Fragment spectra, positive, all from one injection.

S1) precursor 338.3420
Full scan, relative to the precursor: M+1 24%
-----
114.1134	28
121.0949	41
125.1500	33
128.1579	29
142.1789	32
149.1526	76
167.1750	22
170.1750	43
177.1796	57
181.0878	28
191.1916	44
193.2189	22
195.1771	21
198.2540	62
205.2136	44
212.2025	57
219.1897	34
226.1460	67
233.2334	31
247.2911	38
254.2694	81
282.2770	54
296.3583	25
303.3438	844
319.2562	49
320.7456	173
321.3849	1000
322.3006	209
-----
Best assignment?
Best ion formula, uncertain: C22H44NO+. This scan alone may not settle the call. Some main peaks are unassigned, so the spectrum may be mixed. RT 3142 s. CE 35.

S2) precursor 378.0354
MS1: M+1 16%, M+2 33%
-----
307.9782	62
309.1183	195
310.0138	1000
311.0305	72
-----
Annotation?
Reads as inorganic or metal-containing ion. This scan alone may not settle the call. Confidence 0.78. RT 3153 s. CE 35.

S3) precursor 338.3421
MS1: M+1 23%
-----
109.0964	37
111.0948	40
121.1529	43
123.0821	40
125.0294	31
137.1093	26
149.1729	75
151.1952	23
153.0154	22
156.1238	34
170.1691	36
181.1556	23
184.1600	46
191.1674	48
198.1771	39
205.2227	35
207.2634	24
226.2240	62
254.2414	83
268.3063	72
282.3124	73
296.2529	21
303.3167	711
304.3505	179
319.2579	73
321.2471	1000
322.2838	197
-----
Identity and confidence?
Best ion formula, uncertain: C22H44NO+. This scan alone may not settle the call. Some main peaks are unassigned, so the spectrum may be mixed. RT 3153 s. CE 35.

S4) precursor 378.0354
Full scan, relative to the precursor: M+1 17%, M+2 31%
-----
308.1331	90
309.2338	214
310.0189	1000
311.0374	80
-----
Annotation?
Reads as inorganic or metal-containing ion. This scan alone may not settle the call. Confidence 0.78. RT 3145 s. CE 35.

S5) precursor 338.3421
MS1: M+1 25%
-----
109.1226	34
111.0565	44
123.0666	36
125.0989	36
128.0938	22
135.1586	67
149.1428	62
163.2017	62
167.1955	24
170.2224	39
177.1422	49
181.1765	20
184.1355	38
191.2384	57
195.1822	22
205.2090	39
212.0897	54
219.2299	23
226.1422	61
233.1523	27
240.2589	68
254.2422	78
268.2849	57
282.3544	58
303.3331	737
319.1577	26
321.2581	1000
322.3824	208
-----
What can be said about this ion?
Best ion formula, uncertain: C22H44NO+. This scan alone may not settle the call. Some main peaks are unassigned, so the spectrum may be mixed. RT 3148 s. CE 35.

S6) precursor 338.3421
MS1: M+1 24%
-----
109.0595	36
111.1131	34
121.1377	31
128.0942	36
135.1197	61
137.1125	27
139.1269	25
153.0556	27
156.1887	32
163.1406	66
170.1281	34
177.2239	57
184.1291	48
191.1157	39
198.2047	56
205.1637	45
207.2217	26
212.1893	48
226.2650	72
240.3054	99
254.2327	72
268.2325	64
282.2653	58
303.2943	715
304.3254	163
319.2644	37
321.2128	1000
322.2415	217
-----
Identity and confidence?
Best ion formula, uncertain: C22H44NO+. This scan alone may not settle the call. Some main peaks are unassigned, so the spectrum may be mixed. RT 3149 s. CE 35.

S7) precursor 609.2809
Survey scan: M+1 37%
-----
174.1822	35
192.0721	23
195.1184	182 [C15H15+]
196.1829	62
224.2705	30
236.2063	77
237.2239	31
337.1846	30
355.1927	93
365.2505	85
366.2531	135
368.2365	66 [C27H30N+]
369.1581	98 [C24H21N2O2+]
397.3404	690
398.2887	877
435.2271	35
436.2245	118
437.2545	117
448.2061	668
449.1878	1000 [C22H29N2O8+]
549.3265	42
550.3117	64
577.3088	89
578.2678	359
592.3624	52
593.2977	40
-----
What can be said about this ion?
Tentatively Reserpine, COC(=O)C1C2CC3c4[nH]c5cc(OC)ccc5c4CCN3CC2CC(OC(=O)c2cc(OC)c(OC)c(OC)c2)C1OC (C33H40N2O9, [M+H]+). This scan alone may not settle the call. Confidence 0.52. RT 3150 s. CE 35.
Possible structures for C33H40N2O9 [M+H]+ (probability): Reserpine, COC(=O)C1C2CC3c4[nH]c5cc(OC)ccc5c4CCN3CC2CC(OC(=O)c2cc(OC)c(OC)c(OC)c2)C1OC (0.52); Methoserpidine, COC(=O)C1C2CC3c4[nH]c5ccc(OC)cc5c4CCN3CC2CC(OC(=O)c2cc(OC)c(OC)c(OC)c2)C1OC (0.19); none of these (0.29)

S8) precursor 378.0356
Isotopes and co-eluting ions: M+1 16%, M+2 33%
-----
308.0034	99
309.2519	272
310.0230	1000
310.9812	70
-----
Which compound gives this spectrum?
Reads as inorganic or metal-containing ion. This scan alone may not settle the call. Confidence 0.78. RT 3144 s. CE 35.

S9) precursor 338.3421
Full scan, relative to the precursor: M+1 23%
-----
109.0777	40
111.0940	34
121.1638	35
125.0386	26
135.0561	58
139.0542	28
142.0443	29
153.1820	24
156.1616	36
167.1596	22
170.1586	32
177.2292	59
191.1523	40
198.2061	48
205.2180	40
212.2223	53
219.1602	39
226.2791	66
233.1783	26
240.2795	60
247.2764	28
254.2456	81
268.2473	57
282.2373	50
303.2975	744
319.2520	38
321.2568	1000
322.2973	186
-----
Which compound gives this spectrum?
Best ion formula, uncertain: C22H44NO+. This scan alone may not settle the call. Some main peaks are unassigned, so the spectrum may be mixed. RT 3146 s. CE 35.

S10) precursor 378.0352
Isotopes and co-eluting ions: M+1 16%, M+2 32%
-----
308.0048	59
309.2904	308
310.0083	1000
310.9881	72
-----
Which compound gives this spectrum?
Reads as inorganic or metal-containing ion. This scan alone may not settle the call. Confidence 0.78. RT 3155 s. CE 35.

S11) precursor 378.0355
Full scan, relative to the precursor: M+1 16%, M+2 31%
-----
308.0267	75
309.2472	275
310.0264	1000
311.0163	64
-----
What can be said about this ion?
Reads as inorganic or metal-containing ion. This scan alone may not settle the call. Confidence 0.78. RT 3147 s. CE 35.

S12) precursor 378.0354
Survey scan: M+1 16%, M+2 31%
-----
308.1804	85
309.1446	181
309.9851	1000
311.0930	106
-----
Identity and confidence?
Reads as inorganic or metal-containing ion. This scan alone may not settle the call. Confidence 0.78. RT 3142 s. CE 35.

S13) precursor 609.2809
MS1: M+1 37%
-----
174.2040	41
195.0837	199
196.0742	74 [C13H10NO+]
224.2293	26
236.1054	92 [C16H14NO+]
237.2110	27
337.3282	32
349.2834	24
355.1289	79 [C19H19N2O5+]
365.2445	93
366.2436	141 [C24H32NO2+]
368.2468	107
369.2797	99 [C25H37O2+]
397.1968	756
398.2366	1000
413.2933	21
434.2074	24
436.0491	155
437.1598	116
448.1873	886
449.2474	985
549.2708	57
550.3878	29
577.4078	124
578.3083	296
591.5558	23
592.3474	56
593.2589	37
-----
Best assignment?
Best ion formula, uncertain: C33H41N2O9+. This scan alone may not settle the call. Confidence 0.88. RT 3146 s. CE 35.

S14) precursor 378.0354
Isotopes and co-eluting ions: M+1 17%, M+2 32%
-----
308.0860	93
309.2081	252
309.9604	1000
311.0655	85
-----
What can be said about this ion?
Reads as inorganic or metal-containing ion. This scan alone may not settle the call. Confidence 0.78. RT 3151 s. CE 35.

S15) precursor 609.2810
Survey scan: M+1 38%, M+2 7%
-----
195.0689	182
196.2298	61
224.1678	37
236.1552	75
237.2318	36
267.1291	22
337.2884	31
355.1809	86 [C24H23N2O+]
365.3207	108
366.2783	130 [C25H36NO+]
368.3500	102
369.3351	81
381.3257	28
397.2795	721
398.2484	904 [C28H32NO+]
434.0838	27
435.3395	57
436.2118	105 [C26H30NO5+]
437.2061	121 [C25H29N2O5+]
448.2328	775 [C24H34NO7+]
449.2518	1000
549.3265	58
550.4727	30
561.3575	22
577.3036	97
578.2878	322
592.1110	65
593.1942	28
-----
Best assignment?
Tentatively Reserpine, COC(=O)C1C2CC3c4[nH]c5cc(OC)ccc5c4CCN3CC2CC(OC(=O)c2cc(OC)c(OC)c(OC)c2)C1OC (C33H40N2O9, [M+H]+). This scan alone may not settle the call. Confidence 0.52. RT 3148 s. CE 35.
Possible structures for C33H40N2O9 [M+H]+ (probability): Reserpine, COC(=O)C1C2CC3c4[nH]c5cc(OC)ccc5c4CCN3CC2CC(OC(=O)c2cc(OC)c(OC)c(OC)c2)C1OC (0.52); Methoserpidine, COC(=O)C1C2CC3c4[nH]c5ccc(OC)cc5c4CCN3CC2CC(OC(=O)c2cc(OC)c(OC)c(OC)c2)C1OC (0.19); none of these (0.29)

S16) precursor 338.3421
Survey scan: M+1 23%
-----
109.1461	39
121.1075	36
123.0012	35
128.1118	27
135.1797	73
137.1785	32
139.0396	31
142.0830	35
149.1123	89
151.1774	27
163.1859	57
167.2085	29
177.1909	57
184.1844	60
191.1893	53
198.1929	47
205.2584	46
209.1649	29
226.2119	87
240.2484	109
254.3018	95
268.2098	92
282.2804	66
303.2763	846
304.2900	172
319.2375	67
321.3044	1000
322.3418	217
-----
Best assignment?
Best ion formula, uncertain: C22H44NO+. This scan alone may not settle the call. Some main peaks are unassigned, so the spectrum may be mixed. RT 3151 s. CE 35.

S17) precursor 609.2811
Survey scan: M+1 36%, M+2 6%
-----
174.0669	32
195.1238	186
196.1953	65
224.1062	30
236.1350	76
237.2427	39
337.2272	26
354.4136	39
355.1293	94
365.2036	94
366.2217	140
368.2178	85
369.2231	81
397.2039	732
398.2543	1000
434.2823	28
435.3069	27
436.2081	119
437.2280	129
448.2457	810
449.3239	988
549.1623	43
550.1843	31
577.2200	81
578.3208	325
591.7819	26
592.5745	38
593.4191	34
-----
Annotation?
Best ion formula, uncertain: C33H41N2O9+. This scan alone may not settle the call. RT 3145 s. CE 35.

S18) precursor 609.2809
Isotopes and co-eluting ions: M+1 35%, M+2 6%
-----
174.2174	38
195.0370	220
196.1431	56
224.1896	33
236.1544	88
237.2400	28
337.2399	26
355.2117	76 [C19H31O6+]
365.2671	111
366.2603	129
368.2429	111 [C20H34NO5+]
369.2244	91
397.2667	833
398.2590	1000
434.3591	30
436.3590	107
437.2598	114 [C30H33N2O+]
448.2469	932 [C28H34NO4+]
449.1690	959 [C25H25N2O6+]
549.3051	70
550.4253	58
561.2984	25
577.4327	125
578.3053	308
581.2551	30
591.4130	25
592.3705	60
593.2557	41
-----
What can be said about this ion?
Tentatively Reserpine, COC(=O)C1C2CC3c4[nH]c5cc(OC)ccc5c4CCN3CC2CC(OC(=O)c2cc(OC)c(OC)c(OC)c2)C1OC (C33H40N2O9, [M+H]+). This scan alone may not settle the call. Confidence 0.52. RT 3152 s. CE 35.
Possible structures for C33H40N2O9 [M+H]+ (probability): Reserpine, COC(=O)C1C2CC3c4[nH]c5cc(OC)ccc5c4CCN3CC2CC(OC(=O)c2cc(OC)c(OC)c(OC)c2)C1OC (0.52); Methoserpidine, COC(=O)C1C2CC3c4[nH]c5ccc(OC)cc5c4CCN3CC2CC(OC(=O)c2cc(OC)c(OC)c(OC)c2)C1OC (0.19); none of these (0.29)

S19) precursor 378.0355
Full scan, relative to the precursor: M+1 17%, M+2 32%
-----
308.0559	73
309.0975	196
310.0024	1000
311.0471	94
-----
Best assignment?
Reads as inorganic or metal-containing ion. This scan alone may not settle the call. Confidence 0.78. RT 3149 s. CE 35.

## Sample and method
Listed for the study as a whole: Jatropha curcas, blank sample
Acquired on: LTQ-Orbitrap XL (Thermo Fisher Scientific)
Sample: dev stage: stage 2; isolate: KDRI2022_SE15_JC0002; tissue: fruit; organism: Jatropha curcas
Data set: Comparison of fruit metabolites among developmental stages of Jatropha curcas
